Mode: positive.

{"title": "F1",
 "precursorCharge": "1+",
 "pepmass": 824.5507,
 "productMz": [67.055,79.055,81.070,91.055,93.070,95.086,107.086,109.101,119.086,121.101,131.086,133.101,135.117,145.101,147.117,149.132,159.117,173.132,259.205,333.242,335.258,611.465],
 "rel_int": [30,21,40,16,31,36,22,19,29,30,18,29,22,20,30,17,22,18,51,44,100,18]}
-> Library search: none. No confident formula. Fragments with one fitting formula: 173.132 C13H17+, 159.117 C12H15+, 149.132 C11H17+, 147.117 C11H15+, 145.101 C11H13+, 135.117 C10H15+, 133.101 C10H13+, 131.086 C10H11+, 121.101 C9H13+, 119.086 C9H11+, 109.101 C8H13+, 107.086 C8H11+, 95.086 C7H11+, 93.070 C7H9+, 91.055 C7H7+, 81.070 C6H9+, 79.055 C6H7+, 67.055 C5H7+. Commonly read as 91.055 (benzyl or tropylium), though other structures fit. RT 438 s.

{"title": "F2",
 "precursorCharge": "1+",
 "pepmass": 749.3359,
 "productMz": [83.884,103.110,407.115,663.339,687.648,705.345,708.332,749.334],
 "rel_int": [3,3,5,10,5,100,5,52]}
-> Ion formula probably C36H54NaO15+. Confidence 0.73. RT 366 s.
Peaks:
663.339 C35H51O12+ loss of CH3NaO3
705.345 C35H54NaO13+ loss of CO2
749.334 C36H54NaO15+ (precursor)

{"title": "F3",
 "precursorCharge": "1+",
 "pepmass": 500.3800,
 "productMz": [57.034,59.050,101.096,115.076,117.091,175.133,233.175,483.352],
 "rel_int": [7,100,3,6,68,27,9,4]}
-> [M+NH4]+ of C24H50O9, probably PPG (8), CC(O)COC(C)COC(C)COC(C)COC(C)COC(C)COC(C)COC(C)CO. Likely class: Organooxygen compounds. Confidence 0.72. RT 398 s.
Peaks:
57.034 C3H5O+
59.050 C3H7O+
115.076 C6H11O2+
117.091 C6H13O2+
175.133 C9H19O3+
233.175 C12H25O4+
Ranked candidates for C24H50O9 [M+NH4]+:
PPG (8), CC(O)COC(C)COC(C)COC(C)COC(C)COC(C)COC(C)COC(C)CO 0.72
CC(O)COC(C)COC(C)COC(C)COCC(C)OCC(C)OCC(C)OCC(C)O 0.06
not listed 0.22

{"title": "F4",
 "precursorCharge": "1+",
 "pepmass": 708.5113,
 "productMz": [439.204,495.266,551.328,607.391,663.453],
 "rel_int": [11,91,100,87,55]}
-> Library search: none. Candidate ion formulas, none certain: C44H71NO4P+, score 0.13. Mass differences fit C2H7N to 663.453. RT 497 s.

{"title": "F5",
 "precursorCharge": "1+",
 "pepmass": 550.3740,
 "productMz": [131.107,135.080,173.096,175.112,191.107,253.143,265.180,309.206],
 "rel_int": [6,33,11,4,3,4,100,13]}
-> [M+NH4]+ of C31H48O7; best candidate, uncertain: CCCCOCCOCC(O)COc1ccc(C(C)(C)c2ccc(OCC(O)COCCCC)cc2)cc1. Confidence 0.65. RT 501 s.
Peaks:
131.107 C7H15O2+
135.080 C9H11O+
173.096 C12H13O+
253.143 C14H21O4+
265.180 C16H25O3+
309.206 C18H29O4+
Ranked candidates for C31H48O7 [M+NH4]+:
CCCCOCCOCC(O)COc1ccc(C(C)(C)c2ccc(OCC(O)COCCCC)cc2)cc1 0.65
CC(C)COCCOCC(O)COc1ccc(C(C)(C)c2ccc(OCC(O)COCC(C)C)cc2)cc1 (in silico) 0.03
not listed 0.32

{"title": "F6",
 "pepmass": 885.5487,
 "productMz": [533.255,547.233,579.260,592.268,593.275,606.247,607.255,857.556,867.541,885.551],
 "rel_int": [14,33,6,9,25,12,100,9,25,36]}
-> Tentatively Pheophytin-b, C=Cc1c(C)c2cc3nc(c4c5[nH]c(cc6nc(cc1[nH]2)C(C=O)=C6CC)c(C)c5C(=O)C4C(=O)OC)C(CCC(=O)OCC=C(C)CCCC(C)CCCC(C)CCCC(C)C)C3C or a related isomer (C55H72N4O6, [M+H]+). This scan alone may not settle the call. Confidence 0.51. RT 482 s.
Peaks:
533.255 C33H33N4O3+
547.233 C33H31N4O4+
579.260 C34H35N4O5+
592.268 C37H38NO6+
593.275 C35H37N4O5+
606.247 C35H34N4O6+•
607.255 C35H35N4O6+
857.556 C54H73N4O5+ loss of CO
867.541 C55H71N4O5+ loss of H2O
885.551 C55H73N4O6+ (precursor)
Ranked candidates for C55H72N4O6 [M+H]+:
Pheophytin-b, C=Cc1c(C)c2cc3nc(c4c5[nH]c(cc6nc(cc1[nH]2)C(C=O)=C6CC)c(C)c5C(=O)C4C(=O)OC)C(CCC(=O)OCC=C(C)CCCC(C)CCCC(C)CCCC(C)C)C3C 0.51
not listed 0.49

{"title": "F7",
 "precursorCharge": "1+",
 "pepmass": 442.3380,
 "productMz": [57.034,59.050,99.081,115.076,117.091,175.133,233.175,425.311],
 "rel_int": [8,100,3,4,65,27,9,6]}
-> [M+NH4]+ of C21H44O8, probably PPG (7), CC(O)COC(C)COC(C)COC(C)COC(C)COC(C)COC(C)CO. Likely class: Organooxygen compounds. Confidence 0.86. RT 372 s.
Peaks:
57.034 C3H5O+
59.050 C3H7O+
115.076 C6H11O2+
117.091 C6H13O2+
175.133 C9H19O3+
233.175 C12H25O4+
425.311 C21H45O8+ loss of NH3
Ranked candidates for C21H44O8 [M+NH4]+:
PPG (7), CC(O)COC(C)COC(C)COC(C)COC(C)COC(C)COC(C)CO 0.86
CC(O)COCC(C)OCC(C)OCC(C)OCC(C)OCC(C)OCC(C)O 0.03
not listed 0.11

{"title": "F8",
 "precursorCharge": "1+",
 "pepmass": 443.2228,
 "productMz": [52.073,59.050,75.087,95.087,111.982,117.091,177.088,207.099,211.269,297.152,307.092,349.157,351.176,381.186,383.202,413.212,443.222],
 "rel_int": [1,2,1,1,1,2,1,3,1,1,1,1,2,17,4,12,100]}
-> Ion formula probably C16H32N6NaO7+. Confidence 0.66. RT 394 s.
Peaks:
59.050 C3H7O+
117.091 C6H13O2+
351.176 C13H24N6NaO4+ loss of C3H8O3
381.186 C14H26N6NaO5+ loss of C2H6O2
383.202 C14H28N6NaO5+ loss of C2H4O2
413.212 C15H30N6NaO6+ loss of CH2O
443.222 C16H32N6NaO7+ (precursor)

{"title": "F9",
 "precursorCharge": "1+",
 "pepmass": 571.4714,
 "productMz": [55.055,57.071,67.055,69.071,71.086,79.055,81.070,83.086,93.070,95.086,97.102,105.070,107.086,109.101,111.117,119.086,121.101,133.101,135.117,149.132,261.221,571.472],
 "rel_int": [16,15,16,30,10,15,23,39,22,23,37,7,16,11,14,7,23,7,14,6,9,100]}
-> Ion formula probably C37H63O4+. RT 465 s.
Peaks:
55.055 C4H7+
57.071 C4H9+
67.055 C5H7+
69.071 C5H9+
71.086 C5H11+
79.055 C6H7+
81.070 C6H9+
83.086 C6H11+
93.070 C7H9+
95.086 C7H11+
97.102 C7H13+
105.070 C8H9+
107.086 C8H11+
109.101 C8H13+
111.117 C8H15+
119.086 C9H11+
121.101 C9H13+
133.101 C10H13+
135.117 C10H15+
149.132 C11H17+
261.221 C18H29O+
571.472 C37H63O4+ (precursor)

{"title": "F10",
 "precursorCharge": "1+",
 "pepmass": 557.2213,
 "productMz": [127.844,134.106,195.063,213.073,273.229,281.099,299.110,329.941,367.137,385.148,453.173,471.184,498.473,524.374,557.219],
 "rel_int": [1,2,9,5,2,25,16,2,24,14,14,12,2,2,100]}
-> [M+Na]+ of C24H38O13, probably CC(O)CC(=O)OC(C)CC(=O)OC(C)CC(=O)OC(C)CC(=O)OC(C)CC(=O)OC(C)CC(=O)O. Likely class: Carboxylic acids and derivatives. Confidence 0.79. RT 407 s.
Peaks:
195.063 C8H12NaO4+
213.073 C8H14NaO5+
281.099 C12H18NaO6+
299.110 C12H20NaO7+
367.137 C16H24NaO8+ loss of C8H14O5
453.173 C20H30NaO10+ loss of C4H8O3
471.184 C20H32NaO11+ loss of C4H6O2
557.219 C24H38NaO13+ (precursor)
Ranked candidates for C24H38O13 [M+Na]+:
CC(O)CC(=O)OC(C)CC(=O)OC(C)CC(=O)OC(C)CC(=O)OC(C)CC(=O)OC(C)CC(=O)O 0.79
not listed 0.21

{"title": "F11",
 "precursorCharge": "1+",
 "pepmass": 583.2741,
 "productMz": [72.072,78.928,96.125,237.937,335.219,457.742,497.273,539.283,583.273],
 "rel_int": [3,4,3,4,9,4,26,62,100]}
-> Ion formula probably C27H44NaO12+. This scan alone may not settle the call. Confidence 0.63. RT 381 s.
Peaks:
335.219 C18H32NaO4+
497.273 C24H42NaO9+ loss of C3H2O3
539.283 C26H44NaO10+ loss of CO2
583.273 C27H44NaO12+ (precursor)

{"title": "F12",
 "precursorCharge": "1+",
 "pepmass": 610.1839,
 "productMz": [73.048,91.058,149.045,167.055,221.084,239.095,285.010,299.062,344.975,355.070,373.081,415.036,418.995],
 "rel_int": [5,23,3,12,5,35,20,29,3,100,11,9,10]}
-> Reads as siloxane background ion. Confidence 0.95. RT 500 s.

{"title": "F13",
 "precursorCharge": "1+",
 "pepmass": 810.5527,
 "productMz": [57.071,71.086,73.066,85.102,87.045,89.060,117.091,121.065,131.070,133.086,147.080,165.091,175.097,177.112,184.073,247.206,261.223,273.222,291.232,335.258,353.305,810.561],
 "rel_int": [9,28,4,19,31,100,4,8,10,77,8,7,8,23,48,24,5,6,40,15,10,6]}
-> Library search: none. No confident formula. Fragments with one fitting formula: 131.070 C6H11O3+, 121.065 C8H9O+, 89.060 C4H9O2+, 87.045 C4H7O2+, 85.102 C6H13+, 71.086 C5H11+, 57.071 C4H9+. Commonly read as 89.060 (polyethylene glycol unit), though other structures fit. RT 503 s.

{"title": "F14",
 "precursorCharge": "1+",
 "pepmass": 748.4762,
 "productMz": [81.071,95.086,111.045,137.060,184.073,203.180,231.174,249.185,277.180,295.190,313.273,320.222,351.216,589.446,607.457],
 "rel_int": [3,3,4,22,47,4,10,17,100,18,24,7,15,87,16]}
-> Ion formula probably C38H71NO11P+. Confidence 0.59. RT 461 s.
Peaks:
111.045 C6H7O2+
137.060 C8H9O2+
184.073 C5H15NO4P+
203.180 C15H23+
231.174 C16H23O+
249.185 C16H25O2+
277.180 C17H25O3+
295.190 C17H27O4+
313.273 C19H37O3+
320.222 C19H30NO3+
351.216 C20H31O5+
589.446 C36H61O6+ loss of C2H10NO5P
607.457 C36H63O7+ loss of C2H8NO4P

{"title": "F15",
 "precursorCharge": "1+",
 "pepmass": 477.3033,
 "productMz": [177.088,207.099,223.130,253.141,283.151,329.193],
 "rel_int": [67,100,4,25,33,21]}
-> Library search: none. No confident formula. RT 465 s.

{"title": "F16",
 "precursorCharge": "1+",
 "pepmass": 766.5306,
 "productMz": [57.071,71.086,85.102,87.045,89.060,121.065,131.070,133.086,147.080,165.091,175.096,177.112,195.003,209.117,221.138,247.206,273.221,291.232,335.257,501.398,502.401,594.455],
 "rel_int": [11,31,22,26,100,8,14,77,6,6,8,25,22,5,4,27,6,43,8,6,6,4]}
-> Tentatively CCCCCCCCCc1ccc(OCCOCCOCCOCCOCCOCCOCCOCCOCCOCCOCCOCCO)cc1 or a related isomer (C39H72O13, [M+NH4]+). Confidence 0.52. RT 506 s.
Peaks:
57.071 C4H9+
71.086 C5H11+
85.102 C6H13+
87.045 C4H7O2+
89.060 C4H9O2+
121.065 C8H9O+
131.070 C6H11O3+
133.086 C6H13O3+
147.080 C10H11O+
165.091 C10H13O2+
175.096 C8H15O4+
177.112 C8H17O4+
209.117 C12H17O3+
247.206 C17H27O+
273.221 C19H29O+
291.232 C19H31O2+
Ranked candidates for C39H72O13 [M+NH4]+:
CCCCCCCCCc1ccc(OCCOCCOCCOCCOCCOCCOCCOCCOCCOCCOCCOCCO)cc1 0.33
CCCCCCC(C)(C)c1ccc(OCCOCCOCCOCCOCCOCCOCCOCCOCCOCCOCCOCCO)cc1 0.04
not listed 0.63

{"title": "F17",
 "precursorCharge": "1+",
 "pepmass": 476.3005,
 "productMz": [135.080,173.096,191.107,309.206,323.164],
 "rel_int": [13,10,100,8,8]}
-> [M+NH4]+ of C27H38O6, probably CCCCOCCOCC(O)COc1ccc(C(C)(C)c2ccc(OCC3CO3)cc2)cc1. Likely class: Benzene and substituted derivatives. Confidence 0.78. RT 483 s.
Peaks:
135.080 C9H11O+
173.096 C12H13O+
191.107 C12H15O2+
309.206 C18H29O4+ loss of C9H13NO2
Ranked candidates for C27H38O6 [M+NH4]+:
CCCCOCCOCC(O)COc1ccc(C(C)(C)c2ccc(OCC3CO3)cc2)cc1 0.78
not listed 0.22

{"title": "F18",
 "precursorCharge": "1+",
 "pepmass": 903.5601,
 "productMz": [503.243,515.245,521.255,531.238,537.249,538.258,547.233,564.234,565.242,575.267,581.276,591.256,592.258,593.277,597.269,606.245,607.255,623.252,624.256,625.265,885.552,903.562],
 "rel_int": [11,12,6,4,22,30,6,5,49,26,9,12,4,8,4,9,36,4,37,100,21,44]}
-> Tentatively C=Cc1c(C)c2cc3nc(c4c5nc(cc6[nH]c(cc1[nH]2)c(C)c6CC)C(C)=C5C(=O)OC4(O)C(=O)OC)C(CCC(=O)OCC=C(C)CCCC(C)CCCC(C)CCCC(C)C)C3C or a related isomer (C55H74N4O7, [M+H]+). Confidence 0.60. RT 482 s.
Peaks:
537.249 C32H33N4O4+
547.233 C33H31N4O4+
565.242 C33H33N4O5+
575.267 C35H35N4O4+
581.276 C34H37N4O5+
593.277 C35H37N4O5+
607.255 C35H35N4O6+
623.252 C35H35N4O7+
624.256 C35H36N4O7+•
625.265 C35H37N4O7+
885.552 C55H73N4O6+ loss of H2O
903.562 C55H75N4O7+ (precursor)
Ranked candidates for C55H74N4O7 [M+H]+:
C=Cc1c(C)c2cc3nc(c4c5nc(cc6[nH]c(cc1[nH]2)c(C)c6CC)C(C)=C5C(=O)OC4(O)C(=O)OC)C(CCC(=O)OCC=C(C)CCCC(C)CCCC(C)CCCC(C)C)C3C 0.60
not listed 0.40

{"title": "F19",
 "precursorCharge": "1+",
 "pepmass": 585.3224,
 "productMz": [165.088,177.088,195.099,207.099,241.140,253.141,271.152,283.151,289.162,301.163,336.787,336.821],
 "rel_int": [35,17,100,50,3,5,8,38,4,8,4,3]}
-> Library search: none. Candidate ion formulas, none certain: C28H50NaO11+, score 0.19. RT 388 s.

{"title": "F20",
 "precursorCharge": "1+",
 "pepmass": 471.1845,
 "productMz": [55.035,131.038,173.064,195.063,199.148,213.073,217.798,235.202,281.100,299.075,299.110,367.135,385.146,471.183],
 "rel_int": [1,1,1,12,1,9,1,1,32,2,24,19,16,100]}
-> [M+Na]+ of C20H32O11, probably CC(O)CC(=O)OC(C)CC(=O)OC(C)CC(=O)OC(C)CC(=O)OC(C)CC(=O)O. Likely class: Carboxylic acids and derivatives. Confidence 0.78. RT 377 s.
Peaks:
195.063 C8H12NaO4+
199.148 C15H19+
213.073 C8H14NaO5+
281.100 C12H18NaO6+ loss of C8H14O5
299.110 C12H20NaO7+ loss of C8H12O4
367.135 C16H24NaO8+ loss of C4H8O3
385.146 C16H26NaO9+ loss of C4H6O2
471.183 C20H32NaO11+ (precursor)
Ranked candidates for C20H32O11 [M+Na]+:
CC(O)CC(=O)OC(C)CC(=O)OC(C)CC(=O)OC(C)CC(=O)OC(C)CC(=O)O 0.78
not listed 0.22

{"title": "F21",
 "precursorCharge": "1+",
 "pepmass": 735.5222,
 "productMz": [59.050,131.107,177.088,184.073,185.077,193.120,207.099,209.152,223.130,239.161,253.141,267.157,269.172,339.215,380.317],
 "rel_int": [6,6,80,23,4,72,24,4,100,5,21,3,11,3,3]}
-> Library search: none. Candidate ion formulas, none certain: C37H76NaO12+, score 0.15. Fragments with one fitting formula: 131.107 C7H15O2+, 59.050 C3H7O+. RT 475 s.

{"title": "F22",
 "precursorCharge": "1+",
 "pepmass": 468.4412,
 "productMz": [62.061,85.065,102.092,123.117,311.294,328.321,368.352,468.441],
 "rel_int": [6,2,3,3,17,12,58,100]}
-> [M+H]+ of C29H57NO3; probably CCCCCCCCCCCCCCCCCC(=O)OCCN1C(C)(C)CC(O)CC1(C)C or a near isomer. Likely class: Fatty Acyls. Confidence 0.71. RT 459 s.
Peaks:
62.061 C2H8NO+
85.065 C5H9O+
102.092 C5H12NO+
123.117 C9H15+
311.294 C20H39O2+ loss of C9H19NO
328.321 C20H42NO2+ loss of C9H16O
368.352 C23H46NO2+ loss of C6H12O
468.441 C29H58NO3+ (precursor)
Ranked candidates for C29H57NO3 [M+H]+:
CCCCCCCCCCCCCCCCCC(=O)OCCN1C(C)(C)CC(O)CC1(C)C 0.71
not listed 0.29

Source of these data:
Sample origin: Dischidia
Mass spectrometer: Orbitrap Fusion
Setting: botanical garden, adult live plants
Material: leaf
Data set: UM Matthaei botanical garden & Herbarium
